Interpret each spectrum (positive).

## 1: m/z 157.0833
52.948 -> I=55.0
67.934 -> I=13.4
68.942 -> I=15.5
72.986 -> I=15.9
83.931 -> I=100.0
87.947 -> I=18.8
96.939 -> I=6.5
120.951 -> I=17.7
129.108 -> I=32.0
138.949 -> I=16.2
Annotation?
Reads as inorganic or metal-containing ion.

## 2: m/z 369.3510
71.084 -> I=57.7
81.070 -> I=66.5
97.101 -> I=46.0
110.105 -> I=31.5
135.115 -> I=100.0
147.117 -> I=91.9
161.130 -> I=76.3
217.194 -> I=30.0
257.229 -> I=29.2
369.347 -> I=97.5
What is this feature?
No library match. No formula scored well. Low-mass fragments fit 147.117 C11H15+, 97.101 C7H13+, 81.070 C6H9+.

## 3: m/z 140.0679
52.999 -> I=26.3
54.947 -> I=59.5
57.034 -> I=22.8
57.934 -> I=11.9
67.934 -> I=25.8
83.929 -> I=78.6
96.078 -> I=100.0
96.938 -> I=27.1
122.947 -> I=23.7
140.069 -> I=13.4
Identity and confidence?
Ion formula probably C5H11NNaO2+. This spectrum alone may not be enough to confirm it. Much of the strong signal is not assigned to this ion.

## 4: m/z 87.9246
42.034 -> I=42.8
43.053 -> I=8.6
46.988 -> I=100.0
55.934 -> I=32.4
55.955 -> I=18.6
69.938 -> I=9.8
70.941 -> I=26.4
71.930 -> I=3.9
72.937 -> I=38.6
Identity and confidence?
Reads as inorganic or metal-containing ion.

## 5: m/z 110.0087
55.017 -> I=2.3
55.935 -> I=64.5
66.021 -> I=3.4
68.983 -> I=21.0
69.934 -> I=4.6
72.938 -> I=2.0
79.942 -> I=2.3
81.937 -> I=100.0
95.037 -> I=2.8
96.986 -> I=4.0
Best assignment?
Reads as inorganic or metal-containing ion.

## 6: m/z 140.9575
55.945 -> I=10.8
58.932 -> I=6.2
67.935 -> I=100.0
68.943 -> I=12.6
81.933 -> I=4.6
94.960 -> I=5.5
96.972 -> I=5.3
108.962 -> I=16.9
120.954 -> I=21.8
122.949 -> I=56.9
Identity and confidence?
Reads as inorganic or metal-containing ion.

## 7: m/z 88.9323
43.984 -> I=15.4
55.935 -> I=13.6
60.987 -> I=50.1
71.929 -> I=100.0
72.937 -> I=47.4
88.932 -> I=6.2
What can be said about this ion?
Reads as inorganic or metal-containing ion.

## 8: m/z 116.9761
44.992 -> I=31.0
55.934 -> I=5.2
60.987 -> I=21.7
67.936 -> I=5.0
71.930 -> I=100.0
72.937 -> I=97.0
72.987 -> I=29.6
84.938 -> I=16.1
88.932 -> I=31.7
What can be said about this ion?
Reads as inorganic or metal-containing ion.

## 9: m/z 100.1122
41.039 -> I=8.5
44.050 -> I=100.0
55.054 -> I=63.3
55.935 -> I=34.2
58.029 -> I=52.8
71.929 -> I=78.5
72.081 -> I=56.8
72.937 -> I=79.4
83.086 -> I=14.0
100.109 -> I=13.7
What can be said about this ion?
Likely formula C6H13N ([M+H]+, ion C6H14N+).

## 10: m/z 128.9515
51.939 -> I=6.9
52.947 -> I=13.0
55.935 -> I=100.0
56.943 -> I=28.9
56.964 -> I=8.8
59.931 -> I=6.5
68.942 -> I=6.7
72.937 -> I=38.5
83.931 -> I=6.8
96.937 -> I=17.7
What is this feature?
Reads as inorganic or metal-containing ion.

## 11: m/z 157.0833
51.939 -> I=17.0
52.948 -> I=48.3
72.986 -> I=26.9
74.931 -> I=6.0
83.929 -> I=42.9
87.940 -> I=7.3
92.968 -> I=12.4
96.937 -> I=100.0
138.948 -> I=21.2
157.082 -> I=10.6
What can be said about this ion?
Reads as inorganic or metal-containing ion.

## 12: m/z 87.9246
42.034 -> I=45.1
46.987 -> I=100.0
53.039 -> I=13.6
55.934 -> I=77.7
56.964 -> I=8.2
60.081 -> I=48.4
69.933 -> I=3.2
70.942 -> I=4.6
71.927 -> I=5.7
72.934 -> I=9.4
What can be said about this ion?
Reads as inorganic or metal-containing ion.

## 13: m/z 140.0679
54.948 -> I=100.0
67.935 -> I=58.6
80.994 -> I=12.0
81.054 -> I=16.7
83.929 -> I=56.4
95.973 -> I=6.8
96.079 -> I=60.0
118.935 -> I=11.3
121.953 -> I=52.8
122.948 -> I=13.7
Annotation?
Ion formula probably C5H11NNaO2+. This spectrum alone may not be enough to confirm it. Much of the strong signal is not assigned to this ion.

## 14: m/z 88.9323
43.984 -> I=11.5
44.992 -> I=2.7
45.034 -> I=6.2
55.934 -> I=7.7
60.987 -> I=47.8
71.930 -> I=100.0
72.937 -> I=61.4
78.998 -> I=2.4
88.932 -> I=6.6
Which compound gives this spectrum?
Reads as inorganic or metal-containing ion.

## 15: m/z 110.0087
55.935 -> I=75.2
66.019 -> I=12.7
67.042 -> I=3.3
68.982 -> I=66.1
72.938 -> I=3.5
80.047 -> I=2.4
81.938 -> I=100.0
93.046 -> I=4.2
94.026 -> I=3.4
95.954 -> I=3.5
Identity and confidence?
Reads as inorganic or metal-containing ion.

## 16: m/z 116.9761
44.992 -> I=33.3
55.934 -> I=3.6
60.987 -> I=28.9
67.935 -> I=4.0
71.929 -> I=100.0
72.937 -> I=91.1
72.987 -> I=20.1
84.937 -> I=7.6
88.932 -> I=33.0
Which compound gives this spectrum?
Reads as inorganic or metal-containing ion.

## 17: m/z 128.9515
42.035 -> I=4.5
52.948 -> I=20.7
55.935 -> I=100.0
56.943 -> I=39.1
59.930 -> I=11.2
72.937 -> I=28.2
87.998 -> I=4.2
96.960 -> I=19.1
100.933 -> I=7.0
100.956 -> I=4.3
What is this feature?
Reads as inorganic or metal-containing ion.

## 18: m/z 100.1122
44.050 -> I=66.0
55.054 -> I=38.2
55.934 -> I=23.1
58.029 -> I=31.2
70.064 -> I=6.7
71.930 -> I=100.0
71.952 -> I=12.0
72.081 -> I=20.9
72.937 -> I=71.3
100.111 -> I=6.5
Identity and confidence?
Likely formula C6H13N ([M+H]+, ion C6H14N+). Much of the strong signal is not assigned to this ion.

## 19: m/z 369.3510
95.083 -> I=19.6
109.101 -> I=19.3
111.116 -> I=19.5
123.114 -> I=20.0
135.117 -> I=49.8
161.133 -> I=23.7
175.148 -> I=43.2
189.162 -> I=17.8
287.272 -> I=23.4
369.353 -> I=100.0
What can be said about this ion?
[M+H-H2O]+ of C27H46O; best candidate, uncertain: Cholesterol, CC(C)CCCC(C)C1CCC2C3CC=C4CC(O)CCC4(C)C3CCC12C. Likely class: Steroids and steroid derivatives.
Candidates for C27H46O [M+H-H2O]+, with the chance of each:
- Cholesterol, CC(C)CCCC(C)C1CCC2C3CC=C4CC(O)CCC4(C)C3CCC12C: 0.57
- other: 0.43
Peak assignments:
- m/z 109.101 C8H13+
- m/z 111.116 C8H15+
- m/z 135.117 C10H15+
- m/z 175.148 C13H19+ loss of C14H26
- m/z 287.272 C21H35+ loss of C6H10
- m/z 369.353 C27H45+ precursor

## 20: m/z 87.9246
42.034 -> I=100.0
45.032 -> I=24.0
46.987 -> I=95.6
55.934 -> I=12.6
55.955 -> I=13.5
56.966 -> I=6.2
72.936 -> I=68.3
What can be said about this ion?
Reads as inorganic or metal-containing ion.

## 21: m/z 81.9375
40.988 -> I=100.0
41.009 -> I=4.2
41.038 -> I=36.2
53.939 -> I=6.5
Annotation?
Reads as inorganic or metal-containing ion.

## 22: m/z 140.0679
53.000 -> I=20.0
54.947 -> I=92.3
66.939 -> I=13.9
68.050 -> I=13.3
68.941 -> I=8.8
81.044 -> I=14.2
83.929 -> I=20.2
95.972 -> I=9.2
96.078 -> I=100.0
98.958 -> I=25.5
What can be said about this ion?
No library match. No formula scored well. Neutral losses: CO2 to 96.078. Low-mass fragments fit 81.044 C4H5N2+, 68.050 C4H6N+.

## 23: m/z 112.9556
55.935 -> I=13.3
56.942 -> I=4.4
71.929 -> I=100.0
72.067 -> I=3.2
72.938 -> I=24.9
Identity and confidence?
Reads as inorganic or metal-containing ion.

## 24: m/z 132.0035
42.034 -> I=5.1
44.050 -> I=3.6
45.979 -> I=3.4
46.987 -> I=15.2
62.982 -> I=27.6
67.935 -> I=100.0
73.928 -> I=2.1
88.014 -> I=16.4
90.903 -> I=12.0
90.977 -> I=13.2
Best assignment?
Reads as inorganic or metal-containing ion.

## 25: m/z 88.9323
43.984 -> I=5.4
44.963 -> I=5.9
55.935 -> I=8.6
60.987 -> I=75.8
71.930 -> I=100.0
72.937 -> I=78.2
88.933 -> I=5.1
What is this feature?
Reads as inorganic or metal-containing ion.

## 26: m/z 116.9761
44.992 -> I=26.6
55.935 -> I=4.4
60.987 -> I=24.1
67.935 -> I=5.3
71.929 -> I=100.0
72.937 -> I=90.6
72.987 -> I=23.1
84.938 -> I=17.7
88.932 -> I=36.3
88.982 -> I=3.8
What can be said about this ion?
Reads as inorganic or metal-containing ion.

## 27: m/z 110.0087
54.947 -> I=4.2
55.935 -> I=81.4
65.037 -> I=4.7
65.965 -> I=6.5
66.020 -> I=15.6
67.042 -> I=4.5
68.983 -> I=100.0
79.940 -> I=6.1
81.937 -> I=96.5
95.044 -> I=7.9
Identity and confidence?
Reads as inorganic or metal-containing ion.

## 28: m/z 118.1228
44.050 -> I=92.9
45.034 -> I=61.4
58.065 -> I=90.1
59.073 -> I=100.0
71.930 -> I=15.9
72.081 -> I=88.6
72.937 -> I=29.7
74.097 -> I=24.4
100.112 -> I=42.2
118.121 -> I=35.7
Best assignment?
[M+H]+ of C6H15NO, probably N,N-Diethylethanolamine, CCN(CC)CCO. Likely class: Organonitrogen compounds.
Candidates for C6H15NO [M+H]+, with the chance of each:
- N,N-Diethylethanolamine, CCN(CC)CCO: 0.79
- other: 0.21
Peak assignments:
- m/z 44.050 C2H6N+ loss of C4H10O
- m/z 45.034 C2H5O+ loss of C4H11N
- m/z 58.065 C3H8N+ loss of C3H8O
- m/z 72.081 C4H10N+ loss of C2H6O
- m/z 74.097 C4H12N+ loss of C2H4O
- m/z 100.112 C6H14N+ loss of H2O
- m/z 118.121 C6H16NO+ precursor

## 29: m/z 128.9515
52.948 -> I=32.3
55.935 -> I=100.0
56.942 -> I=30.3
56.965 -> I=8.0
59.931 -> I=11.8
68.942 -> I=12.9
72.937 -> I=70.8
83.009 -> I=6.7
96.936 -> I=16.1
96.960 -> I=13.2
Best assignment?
Reads as inorganic or metal-containing ion.

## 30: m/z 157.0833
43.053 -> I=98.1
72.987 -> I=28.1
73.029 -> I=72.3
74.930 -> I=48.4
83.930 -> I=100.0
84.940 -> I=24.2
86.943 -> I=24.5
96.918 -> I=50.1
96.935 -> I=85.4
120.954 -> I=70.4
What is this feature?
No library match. No formula scored well. Low-mass fragments fit 43.053 C3H7+.

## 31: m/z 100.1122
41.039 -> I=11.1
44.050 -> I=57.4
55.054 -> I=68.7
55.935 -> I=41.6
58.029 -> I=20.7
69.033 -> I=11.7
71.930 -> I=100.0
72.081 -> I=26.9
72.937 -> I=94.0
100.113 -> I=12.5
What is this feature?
Likely formula C6H13N ([M+H]+, ion C6H14N+). Much of the strong signal is not assigned to this ion.

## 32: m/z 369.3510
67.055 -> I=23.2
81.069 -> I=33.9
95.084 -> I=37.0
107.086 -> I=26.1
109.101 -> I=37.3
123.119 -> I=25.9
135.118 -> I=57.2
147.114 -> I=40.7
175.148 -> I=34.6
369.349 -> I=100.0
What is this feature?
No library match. No formula scored well. Low-mass fragments fit 109.101 C8H13+, 107.086 C8H11+, 81.069 C6H9+, 67.055 C5H7+.

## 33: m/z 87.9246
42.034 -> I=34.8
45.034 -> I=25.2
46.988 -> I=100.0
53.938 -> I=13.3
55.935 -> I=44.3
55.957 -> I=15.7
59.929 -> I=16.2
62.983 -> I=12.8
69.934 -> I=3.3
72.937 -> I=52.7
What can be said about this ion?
Reads as inorganic or metal-containing ion.

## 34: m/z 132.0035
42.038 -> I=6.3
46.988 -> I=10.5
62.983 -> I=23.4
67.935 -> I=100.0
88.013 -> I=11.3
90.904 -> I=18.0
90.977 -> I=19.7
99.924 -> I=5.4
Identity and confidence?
Reads as inorganic or metal-containing ion.

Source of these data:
Species: Homo sapiens
Instrument: 6545 Q-TOF LC/MS
Study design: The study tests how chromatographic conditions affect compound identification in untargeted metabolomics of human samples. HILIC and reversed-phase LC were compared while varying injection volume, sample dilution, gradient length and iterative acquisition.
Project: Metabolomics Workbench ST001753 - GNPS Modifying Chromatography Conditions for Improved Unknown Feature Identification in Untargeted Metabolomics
